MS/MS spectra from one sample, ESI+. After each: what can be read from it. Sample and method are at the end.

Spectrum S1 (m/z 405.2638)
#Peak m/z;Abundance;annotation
163.1117;950;C11H15O+
169.1043;900;
223.1443;777;
305.2245;1233;
323.2375;3625;C23H31O+ (CH6O4 lost)
333.2130;950;
351.2316;6459;C24H31O2+ (3 H2O lost)
352.2335;2971;
369.2436;9999;C24H33O3+ (2 H2O lost)
370.2444;1972;
371.2600;1048;
387.2537;7856;C24H35O4+ (H2O lost)
388.2572;1097;
389.2593;998;
ID: C24H37O5+; most likely C24H36O5 as [M+H]+. No structure assigned. Likely class: Steroids and steroid derivatives. RT 4.1 min.
Structure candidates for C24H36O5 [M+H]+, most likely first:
  7beta-hydroxy-3,12-dioxo-5beta-cholan-24-oate, CC(CCC(=O)O)C1CCC2C3C(O)CC4CC(=O)CCC4(C)C3CC(=O)C12C (0.19)
  3alpha-Hydroxy-1,7-dioxo-5beta-cholan-24-oic Acid, CC(CCC(=O)O)C1CCC2C3C(=O)CC4CC(O)CC(=O)C4(C)C3CCC12C (0.05)
  6,7-diketolithocholic acid, CC(CCC(=O)O)C1CCC2C3C(=O)C(=O)C4CC(O)CCC4(C)C3CCC12C (0.05)
  2beta,3beta-Dihydroxy-6-oxo-5alpha-chol-7-en-24-oic acid, CC(CCC(=O)O)C1CCC2C3=CC(=O)C4CC(O)C(O)CC4(C)C3CCC21C (0.03)
  something else (0.68)

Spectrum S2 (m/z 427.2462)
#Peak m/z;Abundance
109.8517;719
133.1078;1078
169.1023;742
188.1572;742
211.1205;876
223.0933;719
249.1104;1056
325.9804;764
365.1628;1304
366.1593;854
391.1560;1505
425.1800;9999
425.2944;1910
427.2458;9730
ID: Best ion formula, uncertain: C24H36NaO5+. This scan alone may not settle the call. RT 4.1 min.

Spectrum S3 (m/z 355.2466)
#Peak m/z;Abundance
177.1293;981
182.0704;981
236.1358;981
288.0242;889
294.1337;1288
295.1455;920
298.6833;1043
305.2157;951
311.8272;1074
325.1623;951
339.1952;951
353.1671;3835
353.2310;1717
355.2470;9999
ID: Best ion formula, uncertain: C18H36NaO5+. Another ion of the same compound would help confirm this. RT 4.1 min.

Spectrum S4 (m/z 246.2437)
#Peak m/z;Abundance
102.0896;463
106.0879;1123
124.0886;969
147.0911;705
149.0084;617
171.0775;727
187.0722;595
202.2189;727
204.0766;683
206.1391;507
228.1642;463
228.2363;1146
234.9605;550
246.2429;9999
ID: Best ion formula, uncertain: C14H32NO2+. This scan alone may not settle the call. RT 4.1 min.

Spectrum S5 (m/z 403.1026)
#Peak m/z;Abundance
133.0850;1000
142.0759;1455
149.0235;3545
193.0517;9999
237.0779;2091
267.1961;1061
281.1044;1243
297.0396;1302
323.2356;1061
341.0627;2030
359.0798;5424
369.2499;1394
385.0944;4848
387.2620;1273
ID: Ion formula C20H19O9+; adduct and structure open. This scan alone may not settle the call. Some main peaks are unassigned, so the spectrum may be mixed. RT 4.2 min.

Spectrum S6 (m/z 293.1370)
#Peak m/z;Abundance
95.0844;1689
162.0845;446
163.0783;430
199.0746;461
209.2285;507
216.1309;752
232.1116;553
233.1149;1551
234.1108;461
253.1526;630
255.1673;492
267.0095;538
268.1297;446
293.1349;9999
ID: Best ion formula, uncertain: C14H22NaO5+. This scan alone may not settle the call. RT 4.2 min.

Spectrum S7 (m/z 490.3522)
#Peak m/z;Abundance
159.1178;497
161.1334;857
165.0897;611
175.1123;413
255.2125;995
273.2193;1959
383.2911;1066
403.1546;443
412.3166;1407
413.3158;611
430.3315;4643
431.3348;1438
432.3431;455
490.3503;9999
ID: Ion formula C29H48NO5+; adduct and structure open. This scan alone may not settle the call. RT 4.2 min.

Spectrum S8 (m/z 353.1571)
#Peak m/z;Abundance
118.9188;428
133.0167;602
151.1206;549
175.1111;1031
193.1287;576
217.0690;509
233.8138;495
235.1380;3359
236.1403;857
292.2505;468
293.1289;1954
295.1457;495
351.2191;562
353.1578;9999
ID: Best ion formula, uncertain: C16H26NaO7+. This scan alone may not settle the call. RT 4.2 min.

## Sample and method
Species: Homo sapiens
MS platform: maXis impact HD
Study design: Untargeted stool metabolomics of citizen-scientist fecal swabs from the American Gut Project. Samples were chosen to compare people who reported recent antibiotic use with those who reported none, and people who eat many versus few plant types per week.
Material: stool (fecal swab)
Method: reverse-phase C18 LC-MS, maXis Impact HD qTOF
Extract: 90% ethanol-water
Data set: American Gut Phase 1 - Metabolomics
Keywords: human, stool, fecal, metabolome
MassIVE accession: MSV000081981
